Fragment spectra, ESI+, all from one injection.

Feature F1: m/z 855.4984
(169.1337, 59) <C9H17N2O+>
(195.1131, 23)
(197.1286, 111) <C10H17N2O2+>
(199.1078, 22)
(199.1443, 26)
(263.1394, 261) <C14H19N2O3+>
(280.1659, 40) <C14H22N3O3+>
(296.1972, 110) <C15H26N3O3+>
(298.1765, 142) <C14H24N3O4+>
(360.1923, 1000)
(361.1956, 111)
(369.2502, 60)
(379.2343, 56)
(395.2660, 66)
(397.2451, 327)
(398.2484, 38)
(459.2608, 29)
(468.3186, 76)
(478.3030, 112)
(496.3135, 132)
(497.3165, 23)
What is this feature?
Tentatively CC(C)C(NC(=O)C(NC(=O)C1CCCN1C(=O)C(N)C(C)O)C(C)C)C(=O)NC(C(=O)N1CCCC1C(=O)N1CCCC1C(=O)NC(Cc1ccccc1)C(=O)O)C(C)C or a related isomer (C43H66N8O10, [M+H]+). Class: Polypeptides. Confidence 0.63. Retention 3.8 min.
Chance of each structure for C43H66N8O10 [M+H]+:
  CC(C)C(NC(=O)C(NC(=O)C1CCCN1C(=O)C(N)C(C)O)C(C)C)C(=O)NC(C(=O)N1CCCC1C(=O)N1CCCC1C(=O)NC(Cc1ccccc1)C(=O)O)C(C)C (63%)
  something else (37%)

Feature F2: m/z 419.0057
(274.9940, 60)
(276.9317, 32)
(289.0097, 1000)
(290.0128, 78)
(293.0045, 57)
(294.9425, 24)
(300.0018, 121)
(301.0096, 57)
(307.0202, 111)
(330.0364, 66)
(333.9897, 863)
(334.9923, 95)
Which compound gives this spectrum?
Probably not a sample metabolite as such: iron adduct ion, FeC17H15O9+. Confidence 0.53. Retention 3.8 min.

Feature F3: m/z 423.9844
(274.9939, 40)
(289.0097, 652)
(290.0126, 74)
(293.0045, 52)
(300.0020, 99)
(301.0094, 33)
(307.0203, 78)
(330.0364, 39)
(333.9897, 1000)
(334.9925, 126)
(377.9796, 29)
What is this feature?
Ranked ion formulas (unconfirmed): C17H15BrNO5S+ (96% of fragment height). Retention 3.8 min.

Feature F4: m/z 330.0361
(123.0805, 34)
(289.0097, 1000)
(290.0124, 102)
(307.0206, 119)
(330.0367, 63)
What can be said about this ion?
Ranked ion formulas (unconfirmed): C9H13N3NaO7S+ (55% of fragment height). Retention 3.9 min.

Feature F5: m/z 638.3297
(120.0809, 69) <C8H10N+>
(141.1025, 114) <C7H13N2O+>
(183.1244, 154) <C8H15N4O+>
(217.1341, 54) <C13H17N2O+>
(227.1029, 52) <C10H15N2O4+>
(243.1495, 44) <C15H19N2O+>
(245.1287, 37)
(265.1554, 59) <C14H21N2O3+>
(270.1244, 77) <C15H16N3O2+>
(285.1712, 91) <C16H21N4O+>
(313.1667, 119) <C17H21N4O2+>
(326.1713, 69) <C15H24N3O5+>
(346.1885, 122) <C17H24N5O3+>
(374.1709, 77) <C19H24N3O5+>
(432.2410, 77)
(460.2345, 38)
(495.2722, 297) <C26H35N6O4+ (loss of C6H9NO3)>
(496.2768, 62)
(577.3134, 57) <C31H41N6O5+ (loss of CH3NO2)>
(594.3409, 1000) <C31H44N7O5+ (loss of CO2)>
(595.3437, 257)
(638.3307, 292) <C32H44N7O7+ (precursor)>
What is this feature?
Tentative composition C32H44N7O7+. Confidence 0.69. Retention 3.9 min.

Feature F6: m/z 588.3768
(120.0810, 188) <C8H10N+>
(183.1495, 298) <C10H19N2O+>
(199.1808, 202) <C11H23N2O+>
(211.1445, 513) <C11H19N2O2+>
(212.1473, 57)
(217.1341, 699) <C13H17N2O+>
(218.1373, 54)
(227.1758, 166) <C12H23N2O2+>
(231.1708, 242) <C11H23N2O3+>
(245.1289, 1000) <C14H17N2O2+>
(246.1325, 112)
(324.2287, 488) <C17H30N3O3+>
(325.2320, 66)
(340.2021, 124) <C20H26N3O2+>
(358.2132, 932) <C20H28N3O3+>
(359.2161, 132)
(441.3076, 189) <C22H41N4O5+ (loss of C9H9NO)>
(443.3022, 409) <C25H39N4O3+ (loss of C6H11NO3)>
(444.3055, 102)
(471.2975, 421) <C26H39N4O4+ (loss of C5H11NO2)>
(472.3015, 44)
(588.3768, 138) <C31H50N5O6+ (precursor)>
What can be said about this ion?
Tentatively CCC(C)C(NC(=O)C1CCCN1C(=O)C(N)Cc1ccccc1)C(=O)NC(CC(C)C)C(=O)NC(C(=O)O)C(C)C or a related isomer (C31H49N5O6, [M+H]+). Class: Polypeptides. Confidence 0.52. Retention 3.9 min.
Chance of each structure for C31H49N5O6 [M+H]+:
  CCC(C)C(NC(=O)C(NC(=O)C1CCCN1C(=O)C(N)Cc1ccccc1)C(C)CC)C(=O)NC(C(=O)O)C(C)C (15%)
  CCC(C)C(NC(=O)C1CCCN1C(=O)C(N)Cc1ccccc1)C(=O)NC(CC(C)C)C(=O)NC(C(=O)O)C(C)C (4%)
  something else (81%)

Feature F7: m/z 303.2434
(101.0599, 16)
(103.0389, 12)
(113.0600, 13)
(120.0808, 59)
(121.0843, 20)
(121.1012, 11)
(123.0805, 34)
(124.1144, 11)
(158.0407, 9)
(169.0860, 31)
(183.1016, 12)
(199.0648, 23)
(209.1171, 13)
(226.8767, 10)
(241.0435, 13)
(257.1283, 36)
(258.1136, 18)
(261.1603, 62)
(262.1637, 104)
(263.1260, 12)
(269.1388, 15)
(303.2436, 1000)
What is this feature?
Tentative composition C19H31N2O+. Another ion of the same compound would help confirm this. Retention 3.9 min.

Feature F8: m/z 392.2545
(120.0810, 702) <C8H10N+>
(121.0842, 31)
(132.1021, 23)
(149.0236, 21)
(233.1653, 1000) <C14H21N2O+ (loss of C7H13NO3)>
(234.1688, 86)
(245.1864, 106) <C12H25N2O3+ (loss of C9H9NO)>
(261.1602, 140) <C15H21N2O2+ (loss of C6H13NO2)>
Annotation?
Tentatively Phe-Leu-Leu, CC(C)CC(NC(=O)C(CC(C)C)NC(=O)C(N)Cc1ccccc1)C(=O)O or a related isomer (C21H33N3O4, [M+H]+). Class: Polypeptides. Confidence 0.53. Retention 4.0 min.
Chance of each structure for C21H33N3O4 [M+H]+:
  Phe-Leu-Leu, CC(C)CC(NC(=O)C(CC(C)C)NC(=O)C(N)Cc1ccccc1)C(=O)O (34%)
  Phe-Leu-Ile, CCC(C)C(NC(=O)C(CC(C)C)NC(=O)C(N)Cc1ccccc1)C(=O)O (14%)
  Phe-Ile-Leu, CCC(C)C(NC(=O)C(N)Cc1ccccc1)C(=O)NC(CC(C)C)C(=O)O (8%)
  Phe-Ile-Ile, CCC(C)C(NC(=O)C(NC(=O)C(N)Cc1ccccc1)C(C)CC)C(=O)O (5%)
  something else (39%)

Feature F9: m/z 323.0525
(100.0217, 96) <C4H6NS+>
(102.0374, 329) <C4H8NS+>
(126.0374, 55) <C6H8NS+ (loss of C8H7NO3S)>
(128.9829, 31)
(146.0273, 161) <C5H8NO2S+ (loss of C9H7NOS)>
(160.0254, 24)
(178.0324, 295) <C9H8NOS+ (loss of C5H7NO2S)>
(190.0324, 164) <C10H8NOS+ (loss of C4H7NO2S)>
(192.0481, 29)
(219.0592, 1000) <C11H11N2OS+ (loss of C3H4O2S)>
(220.0630, 68)
(222.0047, 125) <C10H8NOS2+ (loss of C4H7NO2)>
(233.0748, 41) <C12H13N2OS+ (loss of C2H2O2S)>
(245.0748, 27)
(277.0471, 50) <C13H13N2OS2+ (loss of CH2O2)>
(279.0626, 505) <C13H15N2OS2+ (loss of CO2)>
(280.0659, 50)
(323.0525, 593) <C14H15N2O3S2+ (precursor)>
Which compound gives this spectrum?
Likely CN1C(C(=O)O)CSC1c1csc(-c2ccccc2O)n1 (C14H14N2O3S2, [M+H]+). Class: Carboxylic acids and derivatives. Confidence 0.72. Retention 4.0 min.
Chance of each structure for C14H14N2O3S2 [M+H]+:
  CN1C(C(=O)O)CSC1c1csc(-c2ccccc2O)n1 (72%)
  something else (28%)

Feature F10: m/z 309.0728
(100.0216, 46) <C4H6NS+>
(128.0529, 748) <C6H10NS+ (loss of C8H7NO2S)>
(129.0563, 27)
(146.0272, 139) <C5H8NO2S+ (loss of C9H9NS)>
(164.0531, 20)
(172.0429, 955) <C7H10NO2S+ (loss of C7H7NS)>
(173.0466, 36)
(174.0374, 411) <C10H8NS+ (loss of C4H9NO2S)>
(175.0408, 23)
(176.0531, 24)
(206.0097, 21)
(206.0306, 80) <C7H12NO2S2+ (loss of C7H5N)>
(208.0251, 52) <C10H10NS2+ (loss of C4H7NO2)>
(263.0674, 34)
(309.0730, 1000) <C14H17N2O2S2+ (precursor)>
Which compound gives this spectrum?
[M+H]+ of C14H16N2O2S2; best candidate, uncertain: CN1C(C(=O)O)CSC1C1CSC(c2ccccc2)=N1. Class: Carboxylic acids and derivatives. Confidence 0.60. Retention 4.1 min.
Chance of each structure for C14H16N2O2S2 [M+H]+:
  CN1C(C(=O)O)CSC1C1CSC(c2ccccc2)=N1 (60%)
  something else (40%)

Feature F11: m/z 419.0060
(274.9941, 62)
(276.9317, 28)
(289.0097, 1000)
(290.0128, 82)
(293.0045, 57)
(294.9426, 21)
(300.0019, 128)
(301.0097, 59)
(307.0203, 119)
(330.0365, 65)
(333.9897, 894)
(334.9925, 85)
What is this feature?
Probably not a sample metabolite as such: iron adduct ion, FeC17H15O9+. Confidence 0.53. Retention 4.1 min.

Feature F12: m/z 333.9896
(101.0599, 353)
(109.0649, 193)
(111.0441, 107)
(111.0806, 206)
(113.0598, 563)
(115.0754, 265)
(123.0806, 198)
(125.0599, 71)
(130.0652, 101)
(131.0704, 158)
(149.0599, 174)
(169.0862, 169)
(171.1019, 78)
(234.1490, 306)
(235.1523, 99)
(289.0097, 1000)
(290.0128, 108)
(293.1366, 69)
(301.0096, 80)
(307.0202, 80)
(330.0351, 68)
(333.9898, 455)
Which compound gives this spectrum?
By mass alone: 131.0704 C6H11O3+, 130.0652 C9H8N+, 125.0599 C7H9O2+, 123.0806 C8H11O+, 115.0754 C6H11O2+, 113.0598 C6H9O2+, 111.0806 C7H11O+, 111.0441 C6H7O2+, 109.0649 C7H9O+, 101.0599 C5H9O2+. Retention 4.3 min.

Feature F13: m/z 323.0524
(100.0217, 97) <C4H6NS+>
(102.0374, 314) <C4H8NS+>
(126.0373, 50) <C6H8NS+ (loss of C8H7NO3S)>
(128.9829, 30)
(146.0272, 172) <C5H8NO2S+ (loss of C9H7NOS)>
(160.0253, 23)
(178.0324, 307) <C9H8NOS+ (loss of C5H7NO2S)>
(190.0323, 143) <C10H8NOS+ (loss of C4H7NO2S)>
(192.0479, 21)
(219.0591, 1000) <C11H11N2OS+ (loss of C3H4O2S)>
(220.0627, 68)
(222.0045, 110) <C10H8NOS2+ (loss of C4H7NO2)>
(224.0202, 23)
(233.0745, 38)
(245.0748, 29)
(277.0470, 48) <C13H13N2OS2+ (loss of CH2O2)>
(279.0625, 424) <C13H15N2OS2+ (loss of CO2)>
(280.0660, 37)
(323.0524, 474) <C14H15N2O3S2+ (precursor)>
What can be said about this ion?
Likely CN1C(C(=O)O)CSC1c1csc(-c2ccccc2O)n1 (C14H14N2O3S2, [M+H]+). Class: Carboxylic acids and derivatives. Confidence 0.72. Retention 4.4 min.
Chance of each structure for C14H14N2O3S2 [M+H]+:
  CN1C(C(=O)O)CSC1c1csc(-c2ccccc2O)n1 (72%)
  something else (28%)

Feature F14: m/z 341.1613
(186.1028, 34)
(214.0978, 75) <C12H12N3O+ (loss of C6H9NO2)>
(248.2129, 34)
(257.1037, 620) <C13H13N4O2+ (loss of C5H8O)>
(258.1076, 47)
(272.0908, 398) <C13H12N4O3+•>
(273.0936, 27)
(283.0832, 26)
(285.0986, 1000) <C14H13N4O3+ (loss of C4H8)>
(286.1021, 100)
(289.0936, 21)
(298.0532, 26)
(298.1065, 452) <C15H14N4O3+•>
(299.1108, 76)
(323.1030, 25)
(323.1513, 74) <C18H19N4O2+ (loss of H2O)>
(326.1375, 35)
(332.2214, 22)
(341.1614, 577) <C18H21N4O3+ (precursor)>
Identity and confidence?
Tentative composition C18H21N4O3+. Confidence 0.65. Retention 4.6 min.

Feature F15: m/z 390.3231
(101.0598, 17)
(109.0650, 26) <C7H9O+>
(111.0807, 17)
(113.0599, 35)
(115.0753, 29)
(123.0806, 50) <C8H11O+>
(130.0654, 18)
(139.0754, 25)
(141.0907, 18)
(149.0235, 159)
(167.0341, 30)
(169.0860, 41)
(192.1130, 28) <C10H14N3O+ (loss of C12H26N2)>
(225.1896, 103)
(227.0830, 24)
(306.1285, 20)
(331.2749, 569) <C21H35N2O+ (loss of CH5N3)>
(332.2784, 89)
(348.3027, 16)
(373.2968, 298) <C22H37N4O+ (loss of NH3)>
(374.2999, 27)
(390.3234, 1000) <C22H40N5O+ (precursor)>
Best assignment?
Tentative composition C22H40N5O+. Confidence 0.79. Retention 4.7 min.

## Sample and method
Source: Flavobacterium sp. GV069
MS platform: Q Exactive
Sample: method: C18 reverse phase, positive mode, Q Exactive; extract: methanol-water (1:1); medium: R2A; material: culture supernatant; strain: Flavobacterium sp. GV069
Study: Populus trees 153 microbial isolates
Tags: Populus tree, Plant-microbiome
MassIVE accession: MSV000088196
